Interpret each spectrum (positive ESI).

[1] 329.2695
strong (>30%): 95.086 [C7H11+] 109.101 [C8H13+] 121.101 [C9H13+]
medium (5-30%): 81.071 91.054 [C7H7+] 93.070 [C7H9+] 96.089 107.086 [C8H11+] 123.116 [C9H15+] 135.116 [C10H15+] 240.272 251.236 [C17H31O+]
weak (<5%): 79.055 105.070 [C8H9+] 110.107 136.122 137.132 149.132 [C11H17+] 151.151 163.148 177.165 233.230
Annotation?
Tentatively Avocadene 1-acetate, C=CCCCCCCCCCCCC(O)CC(O)COC(C)=O or a related isomer (C19H36O4, [M+H]+). Likely class: Fatty Acyls. Confidence 0.64. tR 8.6 min.
Possible structures for C19H36O4 [M+H]+ (probability): Avocadene 1-acetate, C=CCCCCCCCCCCCC(O)CC(O)COC(C)=O 64%; [(3R,5R)-1,3-dihydroxyheptadec-16-en-5-yl] acetate, C=CCCCCCCCCCCC(CC(O)CCO)OC(C)=O 7%; 3,5-dihydroxyheptadec-16-enyl acetate, C=CCCCCCCCCCCC(O)CC(O)CCOC(C)=O 5%; 1,5-dihydroxyheptadec-16-en-3-yl acetate, C=CCCCCCCCCCCC(O)CC(CCO)OC(C)=O 4%; none of these 20%

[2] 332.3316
strong (>30%): 91.054 [C7H7+] 240.267 [C16H34N+] 332.332 [precursor]
medium (5-30%): 119.084 241.271
weak (<5%): 79.054 98.975 105.036 107.088 123.115 133.105 134.997 147.120 159.118 161.134 242.274 255.117 257.233 259.127 287.152
Annotation?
Tentatively Benzyl-dimethyl-tetradecylammonium, CCCCCCCCCCCCCC[N+](C)(C)Cc1ccccc1 or a related isomer (C23H42N, [M]+). A better scan would help confirm this. Confidence 0.60. tR 8.7 min.
Possible structures for C23H42N [M]+ (probability): Benzyl-dimethyl-tetradecylammonium, CCCCCCCCCCCCCC[N+](C)(C)Cc1ccccc1 26%; none of these 74%

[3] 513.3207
strong (>30%): 341.303 [C21H41O3+]
medium (5-30%): 98.985 [H4O4P+] 155.011 173.021 [C3H10O6P+] 342.305
weak (<5%): 121.099 161.107 229.049 247.058 267.266 286.287 421.283 477.297 511.336
What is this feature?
A weak lead: LPG 18:0, C24H49O9P, [M+H]+. Confidence 0.62. tR 8.7 min.

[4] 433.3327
strong (>30%): 161.133 [C12H17+] 289.217 [C19H29O2+]
medium (5-30%): 147.118 [C11H15+] 159.115 162.137 165.091 [C10H13O2+] 177.092 [C11H13O2+] 179.106 [C11H15O2+] 253.196 271.206 [C19H27O+] 272.212 290.218
weak (<5%): 95.086 105.072 107.086 133.101 [C10H13+] 145.102 149.134 157.103 197.134 225.165 254.198
Which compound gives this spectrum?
[M+H]+ of C27H44O4; probably Chlorogenin, CC1CCC2(OC1)OC1CC3C4CC(O)C5CC(O)CCC5(C)C4CCC3(C)C1C2C or a near isomer. Confidence 0.86. tR 8.7 min.
Possible structures for C27H44O4 [M+H]+ (probability): Gitogenin, CC1CCC2(OC1)OC1CC3C4CCC5CC(O)C(O)CC5(C)C4CCC3(C)C1C2C 30%; 5beta-spirostan-1beta,3alpha-diol, CC1CCC2(OC1)OC1CC3C4CCC5CC(O)CC(O)C5(C)C4CCC3(C)C1C2C 9%; Digalogenin, CC1CCC2(OC1)OC1C(O)C3C4CCC5CC(O)CCC5(C)C4CCC3(C)C1C2C 8%; CC1CCC2(OC1)OC1CC3C4CCC5C(O)C(O)CCC5(C)C4CCC3(C)C1C2C 7%; Chlorogenin, CC1CCC2(OC1)OC1CC3C4CC(O)C5CC(O)CCC5(C)C4CCC3(C)C1C2C 6%; none of these 40%

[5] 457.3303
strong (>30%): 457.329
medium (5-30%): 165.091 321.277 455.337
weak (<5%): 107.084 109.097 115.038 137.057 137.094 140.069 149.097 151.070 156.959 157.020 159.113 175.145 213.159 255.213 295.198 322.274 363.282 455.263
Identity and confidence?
Ion formula probably C29H45O4+. A better scan would help confirm this. tR 8.7 min.

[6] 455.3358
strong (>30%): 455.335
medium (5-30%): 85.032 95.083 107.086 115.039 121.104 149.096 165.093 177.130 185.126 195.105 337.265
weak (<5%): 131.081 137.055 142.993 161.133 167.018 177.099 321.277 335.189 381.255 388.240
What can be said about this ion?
Ion formula probably C24H48NaO6+. The call may need more than this one scan. tR 8.8 min.

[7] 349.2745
strong (>30%): 123.081 [C8H11O+] 179.142 293.211 [C18H29O3+] 349.273 [precursor]
medium (5-30%): 109.064 [C7H9O+] 109.102 [C8H13+] 119.085 [C9H11+] 124.086 133.078 135.080 [C9H11O+] 135.116 136.040 137.097 [C9H13O+] 145.105 151.115 159.122 177.130 180.148 215.181 275.201 [C18H27O2+] 294.219 [C18H30O3+•] 307.224
Which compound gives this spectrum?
Ion C22H37O3+, likely [M+H]+ of C22H36O3; structure open. A better scan would help confirm this. Confidence 0.89. tR 8.8 min.
Possible structures for C22H36O3 [M+H]+ (probability): 12,15-Epoxy-13,14-dimethyleicosa-10,12,14-trienoic acid, CCCCCc1oc(C=CCCCCCCCCC(=O)O)c(C)c1C 45%; 10-(4-octylfuran-3-yl)dec-8-enoic acid, CCCCCCCCc1cocc1CC=CCCCCCCC(=O)O 4%; none of these 51%

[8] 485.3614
strong (>30%): 321.277 485.360 [precursor]
medium (5-30%): 322.277
weak (<5%): 100.080 119.088 136.043 144.080 145.085 147.119 160.077 186.064 187.075 [C12H11O2+] 209.145 225.127 227.106 255.132 319.262 322.234 323.279 358.172 482.336 483.334
Best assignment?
Ion C29H50NaO4+, likely [M+Na]+ of C29H50O4; structure open. Likely class: Prenol lipids. Another ion of the same compound would help confirm this. Confidence 0.90. tR 8.9 min.

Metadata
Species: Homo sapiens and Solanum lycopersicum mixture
MS platform: maXis
Study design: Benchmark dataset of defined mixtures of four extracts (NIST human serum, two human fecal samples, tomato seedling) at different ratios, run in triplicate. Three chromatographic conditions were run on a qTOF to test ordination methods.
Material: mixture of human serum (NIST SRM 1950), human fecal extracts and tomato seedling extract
Extract: 70/30 methanol/water, SPE Oasis HLB
Serum percent: 25
Project: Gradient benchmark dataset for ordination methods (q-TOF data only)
